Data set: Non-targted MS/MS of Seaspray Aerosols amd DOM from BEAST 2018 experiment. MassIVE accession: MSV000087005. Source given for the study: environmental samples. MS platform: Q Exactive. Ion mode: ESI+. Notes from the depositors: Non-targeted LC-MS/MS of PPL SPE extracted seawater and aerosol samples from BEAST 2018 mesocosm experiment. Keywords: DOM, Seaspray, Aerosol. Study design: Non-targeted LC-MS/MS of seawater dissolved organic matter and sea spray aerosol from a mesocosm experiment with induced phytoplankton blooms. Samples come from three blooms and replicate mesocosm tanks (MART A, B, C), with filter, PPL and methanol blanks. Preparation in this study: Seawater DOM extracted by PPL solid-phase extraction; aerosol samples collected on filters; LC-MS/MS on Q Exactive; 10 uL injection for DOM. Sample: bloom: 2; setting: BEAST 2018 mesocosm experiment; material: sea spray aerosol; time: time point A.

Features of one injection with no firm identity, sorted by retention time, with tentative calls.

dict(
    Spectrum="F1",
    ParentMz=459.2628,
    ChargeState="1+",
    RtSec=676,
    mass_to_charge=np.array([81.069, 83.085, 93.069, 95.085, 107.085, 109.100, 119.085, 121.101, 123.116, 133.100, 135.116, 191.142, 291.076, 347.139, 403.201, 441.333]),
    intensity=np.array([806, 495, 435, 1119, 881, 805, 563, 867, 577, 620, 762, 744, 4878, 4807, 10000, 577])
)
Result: Tentative formulas, best first: C27H40O4P+ (score 0.75, explains 93%). The first would be C27H39O4P as [M+H]+. Assuming C27H40O4P+: peaks explained: 403.201 C23H32O4P+, 347.139 C19H24O4P+, 291.076 C15H16O4P+, 191.142 C13H19O+, 135.116 C10H15+, 133.100 C10H13+, 123.116 C9H15+, 121.101 C9H13+, 119.085 C9H11+, 109.100 C8H13+, 107.085 C8H11+, 95.085 C7H11+, 93.069 C7H9+, 83.085 C6H11+, 81.069 C6H9+. Neutral losses: C4H8 to 403.201.

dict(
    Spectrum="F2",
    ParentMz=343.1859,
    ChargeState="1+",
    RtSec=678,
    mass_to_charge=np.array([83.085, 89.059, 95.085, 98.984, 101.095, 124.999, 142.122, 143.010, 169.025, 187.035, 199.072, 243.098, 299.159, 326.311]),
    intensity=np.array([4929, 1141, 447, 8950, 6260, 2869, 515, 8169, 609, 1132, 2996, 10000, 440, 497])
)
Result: [M+H]+ of C14H31O7P; a weak lead is bis(2-butoxyethyl) 2-hydroxyethyl phosphate, CCCCOCCOP(=O)(OCCO)OCCOCCCC or something close to it. Likely class: Organic phosphoric acids and derivatives. Confidence 0.52.
Chance of each structure for C14H31O7P [M+H]+: bis(2-butoxyethyl) 2-hydroxyethyl phosphate, CCCCOCCOP(=O)(OCCO)OCCOCCCC 0.37 | CCCCOCCOCCOP(=O)(O)OCCOCCCC (in silico) 0.05 | something else 0.58
Annotated peaks: 83.085 C6H11+ | 89.059 C4H9O2+ | 95.085 C7H11+ | 98.984 H4O4P+ | 101.095 C6H13O+ | 124.999 C2H6O4P+ | 143.010 C2H8O5P+ | 169.025 C4H10O5P+ | 187.035 C4H12O6P+ | 199.072 C6H16O5P+ | 243.098 C8H20O6P+ | 299.159 C12H28O6P+

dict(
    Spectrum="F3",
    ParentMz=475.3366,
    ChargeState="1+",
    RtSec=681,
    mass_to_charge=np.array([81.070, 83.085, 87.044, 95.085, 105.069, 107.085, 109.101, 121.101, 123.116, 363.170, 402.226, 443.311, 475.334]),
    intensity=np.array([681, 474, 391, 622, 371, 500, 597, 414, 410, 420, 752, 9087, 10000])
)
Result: Neutral losses: CH4O to 443.311. By mass alone: 107.085 C8H11+, 95.085 C7H11+.

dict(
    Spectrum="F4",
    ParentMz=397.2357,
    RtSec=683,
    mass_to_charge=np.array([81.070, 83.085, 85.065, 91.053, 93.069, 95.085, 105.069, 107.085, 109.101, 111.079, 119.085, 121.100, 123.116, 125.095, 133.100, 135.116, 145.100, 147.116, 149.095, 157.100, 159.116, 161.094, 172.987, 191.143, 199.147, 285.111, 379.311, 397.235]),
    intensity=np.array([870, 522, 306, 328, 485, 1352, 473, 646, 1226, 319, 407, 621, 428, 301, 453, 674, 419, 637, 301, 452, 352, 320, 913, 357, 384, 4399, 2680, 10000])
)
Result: By mass alone: 157.100 C12H13+, 149.095 C10H13O+, 147.116 C11H15+, 145.100 C11H13+, 135.116 C10H15+, 133.100 C10H13+, 125.095 C8H13O+, 123.116 C9H15+, 121.100 C9H13+, 119.085 C9H11+, 111.079 C7H11O+, 109.101 C8H13+, 107.085 C8H11+, 105.069 C8H9+, 95.085 C7H11+, 93.069 C7H9+, 85.065 C5H9O+, 83.085 C6H11+, 81.070 C6H9+.

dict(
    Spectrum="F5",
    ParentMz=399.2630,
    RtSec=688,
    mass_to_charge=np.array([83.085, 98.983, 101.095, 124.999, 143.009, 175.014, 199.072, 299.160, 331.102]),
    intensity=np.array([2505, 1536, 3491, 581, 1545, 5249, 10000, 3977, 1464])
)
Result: Likely formula C22H39O4P ([M+H]+, ion C22H40O4P+). Some main peaks are unassigned, so the spectrum may be mixed.

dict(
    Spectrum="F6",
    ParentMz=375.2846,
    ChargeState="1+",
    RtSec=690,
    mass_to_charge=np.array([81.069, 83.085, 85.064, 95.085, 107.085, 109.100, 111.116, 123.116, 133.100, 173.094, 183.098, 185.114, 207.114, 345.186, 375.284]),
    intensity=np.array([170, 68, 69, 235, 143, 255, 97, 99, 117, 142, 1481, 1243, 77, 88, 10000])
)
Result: Tentative formulas, best first: C22H40NaO3+ (score 0.26, explains 77%). By mass alone: 133.100 C10H13+, 123.116 C9H15+, 111.116 C8H15+, 109.100 C8H13+, 107.085 C8H11+, 95.085 C7H11+, 81.069 C6H9+.

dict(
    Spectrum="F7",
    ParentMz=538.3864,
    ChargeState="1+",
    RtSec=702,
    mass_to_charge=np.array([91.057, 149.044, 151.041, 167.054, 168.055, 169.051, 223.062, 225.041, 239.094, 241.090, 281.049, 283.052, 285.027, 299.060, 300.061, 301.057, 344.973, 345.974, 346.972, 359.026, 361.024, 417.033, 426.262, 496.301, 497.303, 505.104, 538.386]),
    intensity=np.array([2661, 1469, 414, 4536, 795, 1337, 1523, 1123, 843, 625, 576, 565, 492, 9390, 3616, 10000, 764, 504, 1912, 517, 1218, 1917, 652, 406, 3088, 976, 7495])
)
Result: By mass alone: 168.055 C10H6N3+, 149.044 C5H9O5+.

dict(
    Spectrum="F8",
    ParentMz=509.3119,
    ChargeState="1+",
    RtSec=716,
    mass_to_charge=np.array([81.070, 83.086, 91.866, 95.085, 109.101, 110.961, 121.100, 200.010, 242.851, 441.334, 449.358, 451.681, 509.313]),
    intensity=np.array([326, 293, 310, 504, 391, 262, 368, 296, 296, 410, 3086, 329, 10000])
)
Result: Composition C30H47NaO3P+; not identified further. This ion alone may not settle the call.

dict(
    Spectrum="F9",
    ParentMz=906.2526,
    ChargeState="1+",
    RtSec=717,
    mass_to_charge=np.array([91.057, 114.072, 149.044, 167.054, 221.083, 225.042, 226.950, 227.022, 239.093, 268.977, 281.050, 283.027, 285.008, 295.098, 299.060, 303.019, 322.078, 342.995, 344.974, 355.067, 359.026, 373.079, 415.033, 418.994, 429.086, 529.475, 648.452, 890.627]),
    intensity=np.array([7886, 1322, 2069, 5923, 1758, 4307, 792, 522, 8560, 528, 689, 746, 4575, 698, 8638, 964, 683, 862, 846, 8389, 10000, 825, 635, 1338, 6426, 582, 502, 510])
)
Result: Reads as siloxane background ion. Confidence 0.95.

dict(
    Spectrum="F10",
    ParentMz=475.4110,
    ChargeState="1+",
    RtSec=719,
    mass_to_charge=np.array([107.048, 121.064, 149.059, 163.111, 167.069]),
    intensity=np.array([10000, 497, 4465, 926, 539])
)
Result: [M+H]+ of C31H54O3; probably octadecyl 3-(3-tert-butyl-4-hydroxyphenyl)propanoate, CCCCCCCCCCCCCCCCCCOC(=O)CCc1ccc(O)c(C(C)(C)C)c1 or a near isomer. Confidence 0.71.
Chance of each structure for C31H54O3 [M+H]+: octadecyl 3-(3-tert-butyl-4-hydroxyphenyl)propanoate, CCCCCCCCCCCCCCCCCCOC(=O)CCc1ccc(O)c(C(C)(C)C)c1 0.71 | tetradecyl 3-(3,5-ditert-butyl-4-hydroxyphenyl)propanoate, CCCCCCCCCCCCCCOC(=O)CCc1cc(C(C)(C)C)c(O)c(C(C)(C)C)c1 0.04 | something else 0.25
Annotated peaks: 107.048 C7H7O+ | 121.064 C8H9O+ | 149.059 C9H9O2+ | 163.111 C11H15O+ | 167.069 C9H11O3+

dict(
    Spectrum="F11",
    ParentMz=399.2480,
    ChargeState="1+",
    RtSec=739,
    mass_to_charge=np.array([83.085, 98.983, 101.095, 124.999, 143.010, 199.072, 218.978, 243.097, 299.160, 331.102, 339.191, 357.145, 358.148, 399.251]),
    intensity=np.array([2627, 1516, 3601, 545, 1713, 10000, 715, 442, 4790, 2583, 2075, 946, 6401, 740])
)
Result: Likely Tri(butoxyethyl)phosphate, CCCCOCCOP(=O)(OCCOCCCC)OCCOCCCC (C18H39O7P, [M+H]+). Likely class: Organic phosphoric acids and derivatives. Confidence 0.90.
Chance of each structure for C18H39O7P [M+H]+: Tri(butoxyethyl)phosphate, CCCCOCCOP(=O)(OCCOCCCC)OCCOCCCC 0.90 | something else 0.10
Annotated peaks: 83.085 C6H11+ | 98.983 H4O4P+ | 101.095 C6H13O+ (piece *CCOCCCC) | 124.999 C2H6O4P+ | 143.010 C2H8O5P+ | 199.072 C6H16O5P+ | 243.097 C8H20O6P+ | 299.160 C12H28O6P+ (piece *OP(=O)(OCCOCCCC)OCCOCCCC) | 339.191 C15H32O6P+ | 399.251 C18H40O7P+ precursor

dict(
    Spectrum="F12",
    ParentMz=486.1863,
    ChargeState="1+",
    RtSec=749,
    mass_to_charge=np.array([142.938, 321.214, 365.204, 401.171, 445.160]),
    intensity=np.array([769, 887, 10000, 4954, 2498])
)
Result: Tentative formulas, best first: C21H32N3O8S+ (score 0.10, explains 91%).

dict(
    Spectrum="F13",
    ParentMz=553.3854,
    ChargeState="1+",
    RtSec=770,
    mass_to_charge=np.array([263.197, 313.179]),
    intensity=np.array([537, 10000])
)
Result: Tentative composition C30H58NaO5S+. Confidence 0.65.
Chance of each structure for C30H58O5S [M+Na]+: Didodecyl 3,3'-sulphinylbispropionate, CCCCCCCCCCCCOC(=O)CC[S+]([O-])CCC(=O)OCCCCCCCCCCCC 0.29 | something else 0.71
Annotated peaks: 263.197 C15H28NaO2+ | 313.179 C15H30NaO3S+

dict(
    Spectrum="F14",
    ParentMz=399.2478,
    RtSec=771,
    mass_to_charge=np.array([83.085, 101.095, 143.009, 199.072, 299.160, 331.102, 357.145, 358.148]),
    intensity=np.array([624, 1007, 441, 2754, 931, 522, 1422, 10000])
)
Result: Composition C18H40O7P+; not identified further. Some main peaks are unassigned, so the spectrum may be mixed.

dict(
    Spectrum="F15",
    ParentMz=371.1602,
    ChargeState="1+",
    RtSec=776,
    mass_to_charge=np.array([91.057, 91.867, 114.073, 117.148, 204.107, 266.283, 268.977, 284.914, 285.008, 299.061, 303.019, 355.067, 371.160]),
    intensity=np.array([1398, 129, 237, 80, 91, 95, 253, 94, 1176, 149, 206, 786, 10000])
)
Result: Reads as siloxane background ion. Confidence 0.95.
